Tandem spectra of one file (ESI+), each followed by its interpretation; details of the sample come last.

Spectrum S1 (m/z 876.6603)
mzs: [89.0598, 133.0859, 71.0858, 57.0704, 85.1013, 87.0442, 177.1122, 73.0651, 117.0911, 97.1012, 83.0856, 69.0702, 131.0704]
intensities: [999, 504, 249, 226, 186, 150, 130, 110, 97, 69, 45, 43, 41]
annotation: ["C4H9O2+", null, "C5H11+", "C4H9+", "C6H13+", "C4H7O2+", "C8H17O4+", "C4H9O+", "C6H13O2+", "C7H13+", "C6H11+", "C5H9+", "C6H11O3+"]
Call: Tentatively CCCCCCCCCCCCCCCCOCCOCCOCCOCCOCCOCCOCCOCCOCCOCCOCCOCCOCCOCCO or a related isomer (C44H90O15, [M+NH4]+). tR 8.7 min.
Chance of each structure for C44H90O15 [M+NH4]+: CCCCCCCCCCCCCCCCOCCOCCOCCOCCOCCOCCOCCOCCOCCOCCOCCOCCOCCOCCO: 0.60 | not listed: 0.40

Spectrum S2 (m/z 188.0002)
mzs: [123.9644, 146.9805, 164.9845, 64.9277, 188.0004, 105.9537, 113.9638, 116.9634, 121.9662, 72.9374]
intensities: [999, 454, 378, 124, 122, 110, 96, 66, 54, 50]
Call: Reads as inorganic or metal-containing ion. tR 8.5 min.

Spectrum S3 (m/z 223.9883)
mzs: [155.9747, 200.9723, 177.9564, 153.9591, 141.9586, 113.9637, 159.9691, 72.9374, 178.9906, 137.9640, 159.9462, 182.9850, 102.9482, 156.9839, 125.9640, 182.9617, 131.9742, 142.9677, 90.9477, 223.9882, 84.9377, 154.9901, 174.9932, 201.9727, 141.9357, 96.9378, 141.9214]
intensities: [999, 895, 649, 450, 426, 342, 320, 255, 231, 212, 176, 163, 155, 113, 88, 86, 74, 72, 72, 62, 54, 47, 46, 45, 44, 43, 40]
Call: Reads as inorganic or metal-containing ion. tR 8.6 min.

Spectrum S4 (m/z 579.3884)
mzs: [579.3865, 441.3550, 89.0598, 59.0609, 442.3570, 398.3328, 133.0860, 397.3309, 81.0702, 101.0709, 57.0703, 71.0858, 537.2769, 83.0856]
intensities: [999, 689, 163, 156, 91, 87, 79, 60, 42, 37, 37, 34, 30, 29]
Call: Tentative composition C33H55O8+. A better scan would help confirm this. tR 8.5 min.

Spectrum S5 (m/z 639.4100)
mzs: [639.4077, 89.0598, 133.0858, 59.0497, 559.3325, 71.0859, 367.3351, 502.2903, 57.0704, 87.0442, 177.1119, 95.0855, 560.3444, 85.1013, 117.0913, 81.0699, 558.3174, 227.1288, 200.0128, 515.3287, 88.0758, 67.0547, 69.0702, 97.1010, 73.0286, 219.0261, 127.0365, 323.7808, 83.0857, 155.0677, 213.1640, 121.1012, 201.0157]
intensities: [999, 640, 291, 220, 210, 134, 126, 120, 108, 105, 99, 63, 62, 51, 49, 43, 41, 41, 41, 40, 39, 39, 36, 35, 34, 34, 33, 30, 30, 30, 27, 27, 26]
annotation: ["C35H59O10+ (precursor)", null, null, "C3H7O+", null, "C5H11+", "C27H43+", null, "C4H9+", "C4H7O2+", null, "C7H11+", null, "C6H13+", "C6H13O2+", "C6H9+", null, "C12H19O4+", null, null, null, "C5H7+", "C5H9+", "C7H13+", "C3H5O2+", null, null, null, "C6H11+", null, "C16H21+", "C9H13+", null]
Call: Tentative composition C35H59O10+. tR 8.7 min.

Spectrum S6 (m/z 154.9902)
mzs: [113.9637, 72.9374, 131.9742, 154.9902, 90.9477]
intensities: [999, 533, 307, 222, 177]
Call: Reads as inorganic or metal-containing ion. tR 8.5 min.

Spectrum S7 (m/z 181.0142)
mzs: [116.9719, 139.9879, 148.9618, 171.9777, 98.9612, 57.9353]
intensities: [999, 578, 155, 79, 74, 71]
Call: Reads as inorganic or metal-containing ion. tR 8.7 min.

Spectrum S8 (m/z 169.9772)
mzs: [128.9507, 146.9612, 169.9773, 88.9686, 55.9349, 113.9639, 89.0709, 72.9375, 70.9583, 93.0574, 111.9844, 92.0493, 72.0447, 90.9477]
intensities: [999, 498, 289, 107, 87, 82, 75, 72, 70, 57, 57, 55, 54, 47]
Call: Reads as inorganic or metal-containing ion. tR 8.4 min.

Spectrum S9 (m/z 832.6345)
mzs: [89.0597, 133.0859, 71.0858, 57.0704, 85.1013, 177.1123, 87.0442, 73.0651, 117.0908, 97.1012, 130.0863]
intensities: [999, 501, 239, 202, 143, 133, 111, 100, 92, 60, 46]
annotation: ["C4H9O2+", null, "C5H11+", "C4H9+", "C6H13+", "C8H17O4+", "C4H7O2+", "C4H9O+", "C6H13O2+", "C7H13+", null]
Call: Tentatively CCCCCCCCCCCCCCCCOCCOCCOCCOCCOCCOCCOCCOCCOCCOCCOCCOCCOCCO or a related isomer (C42H86O14, [M+NH4]+). tR 8.4 min.
Chance of each structure for C42H86O14 [M+NH4]+: CCCCCCCCCCCCCCCCOCCOCCOCCOCCOCCOCCOCCOCCOCCOCCOCCOCCOCCO: 0.46 | not listed: 0.54

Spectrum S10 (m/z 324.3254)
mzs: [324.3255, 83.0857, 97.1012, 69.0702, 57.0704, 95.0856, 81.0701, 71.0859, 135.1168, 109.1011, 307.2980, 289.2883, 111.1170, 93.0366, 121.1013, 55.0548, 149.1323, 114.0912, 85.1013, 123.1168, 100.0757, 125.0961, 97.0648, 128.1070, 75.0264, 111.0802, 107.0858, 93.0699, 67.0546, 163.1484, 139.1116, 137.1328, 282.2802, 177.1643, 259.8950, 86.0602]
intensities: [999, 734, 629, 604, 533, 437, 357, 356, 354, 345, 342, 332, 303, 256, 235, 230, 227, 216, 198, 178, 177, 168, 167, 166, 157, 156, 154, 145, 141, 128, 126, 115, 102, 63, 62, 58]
annotation: ["C21H42NO+ (precursor)", "C6H11+", "C7H13+", "C5H9+", "C4H9+", "C7H11+", "C6H9+", "C5H11+", "C10H15+ (C11H27NO lost)", "C8H13+", null, "C21H37+ (H2O + NH3 lost)", "C8H15+", null, "C9H13+", "C4H7+", "C11H17+ (C10H25NO lost)", "C6H12NO+", "C6H13+", "C9H15+", "C5H10NO+", "C8H13O+ (C13H29N lost)", "C6H9O+", "C7H14NO+ (C14H28 lost)", null, "C7H11O+", "C8H11+", "C7H9+", "C5H7+", "C12H19+ (C9H23NO lost)", "C9H15O+ (C12H27N lost)", "C10H17+ (C11H25NO lost)", "C18H36NO+ (C3H6 lost)", "C13H21+ (C8H21NO lost)", null, "C4H8NO+"]
Call: Probably FA 21:1 amide, C21H41NO, as [M+H]+. tR 8.8 min.

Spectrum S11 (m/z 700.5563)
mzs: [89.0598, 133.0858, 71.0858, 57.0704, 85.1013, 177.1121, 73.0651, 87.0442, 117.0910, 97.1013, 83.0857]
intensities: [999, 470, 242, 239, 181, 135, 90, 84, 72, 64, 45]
annotation: ["C4H9O2+", null, "C5H11+", "C4H9+", "C6H13+", "C8H17O4+", "C4H9O+", "C4H7O2+", "C6H13O2+", "C7H13+", "C6H11+"]
Call: Tentatively CCCCCCCCCCCCCCCCOCCOCCOCCOCCOCCOCCOCCOCCOCCOCCO or a related isomer (C36H74O11, [M+NH4]+). tR 8.5 min.
Chance of each structure for C36H74O11 [M+NH4]+: CCCCCCCCCCCCCCCCOCCOCCOCCOCCOCCOCCOCCOCCOCCOCCO: 0.51 | not listed: 0.49

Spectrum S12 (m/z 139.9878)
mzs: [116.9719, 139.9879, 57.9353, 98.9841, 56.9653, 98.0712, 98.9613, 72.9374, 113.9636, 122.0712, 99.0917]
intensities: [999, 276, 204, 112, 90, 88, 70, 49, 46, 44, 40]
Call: Reads as inorganic or metal-containing ion. tR 8.7 min.

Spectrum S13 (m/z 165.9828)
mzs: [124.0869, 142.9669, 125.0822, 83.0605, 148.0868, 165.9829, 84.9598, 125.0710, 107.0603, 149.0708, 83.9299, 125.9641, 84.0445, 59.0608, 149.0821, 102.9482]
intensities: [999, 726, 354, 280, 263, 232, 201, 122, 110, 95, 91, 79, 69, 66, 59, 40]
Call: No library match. Formula: undetermined. tR 8.4 min.

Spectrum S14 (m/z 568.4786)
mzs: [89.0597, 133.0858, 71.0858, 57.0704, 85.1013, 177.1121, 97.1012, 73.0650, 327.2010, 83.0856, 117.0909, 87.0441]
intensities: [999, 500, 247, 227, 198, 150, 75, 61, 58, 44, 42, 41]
annotation: [null, null, "C5H11+", "C4H9+", "C6H13+", null, "C7H13+", "C4H9O+", "C14H31O8+", "C6H11+", "C6H13O2+", "C4H7O2+"]
Call: Tentatively CCCCCCCCCCCCCCCCOCCOCCOCCOCCOCCOCCOCCO or a related isomer (C30H62O8, [M+NH4]+). Likely class: Organooxygen compounds. tR 8.6 min.
Chance of each structure for C30H62O8 [M+NH4]+: CCCCCCCCCCCCCCCCOCCOCCOCCOCCOCCOCCOCCO: 0.66 | not listed: 0.34

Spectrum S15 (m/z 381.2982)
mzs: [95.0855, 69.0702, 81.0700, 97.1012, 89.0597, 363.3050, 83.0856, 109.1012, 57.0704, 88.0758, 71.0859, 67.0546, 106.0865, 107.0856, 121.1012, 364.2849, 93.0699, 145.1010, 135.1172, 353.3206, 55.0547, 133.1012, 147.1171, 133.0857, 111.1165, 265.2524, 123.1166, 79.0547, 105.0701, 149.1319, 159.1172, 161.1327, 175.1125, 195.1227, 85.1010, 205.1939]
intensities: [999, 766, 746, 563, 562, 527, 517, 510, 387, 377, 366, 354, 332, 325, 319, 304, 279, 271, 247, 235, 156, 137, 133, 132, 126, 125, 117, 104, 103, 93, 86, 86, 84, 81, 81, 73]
annotation: ["C7H11+", "C5H9+", "C6H9+", "C7H13+", null, null, "C6H11+", "C8H13+", "C4H9+", null, "C5H11+", "C5H7+", null, "C8H11+", "C9H13+", null, "C7H9+", "C11H13+", "C10H15+", null, "C4H7+", null, "C11H15+", null, "C8H15+", "C18H33O+ (C5H8O3 lost)", "C9H15+", "C6H7+", "C8H9+", "C11H17+", "C12H15+", "C12H17+", "C12H15O+", null, "C6H13+", null]
Call: Tentative composition C23H41O4+. tR 8.6 min.

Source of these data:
Organism or sample type: Mus musculus
Instrument: Q Exactive
Strain: C57BL/6N
Treatment: control (no sleep deprivation)
Extract: methanol-water (4:1)
Health: healthy
Material: serum
Method: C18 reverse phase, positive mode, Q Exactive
Data set: ONR Primary - plasma
Accession: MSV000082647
